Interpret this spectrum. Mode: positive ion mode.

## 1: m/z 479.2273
[474.935:4]
[467.203:10]
[343.252:4]
[303.195:100] [C19H27O3+]
[285.185:15] [C19H25O2+]
[273.185:35] [C18H25O2+]
[267.173:8] [C19H23O+]
[262.804:4]
[255.176:8]
[249.163:3]
[143.032:3]
[128.072:3]
[128.059:4]
[128.048:4]
Annotation: Ion C25H35O9+, likely [M+H]+ of C25H34O9; structure open. Retention time: 397 s.
Ranked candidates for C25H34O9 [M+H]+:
  4-Hadg, CC12CCC3C(CCC4=C(OC5OC(C(=O)O)C(O)C(O)C5O)C(=O)CCC43C)C1CCC2=O 15%
  none of these 85%

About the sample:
Species: Homo sapiens
MS platform: LTQ Orbitrap
Study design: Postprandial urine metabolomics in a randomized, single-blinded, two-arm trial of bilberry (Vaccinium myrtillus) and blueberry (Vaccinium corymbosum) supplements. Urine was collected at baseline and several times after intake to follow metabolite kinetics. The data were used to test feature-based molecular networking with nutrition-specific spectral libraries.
Run details: treatment: bilberry (Vaccinium myrtillus) supplement; time: 120 min; method: positive ionization, DDA, LTQ Orbitrap; material: urine
Project: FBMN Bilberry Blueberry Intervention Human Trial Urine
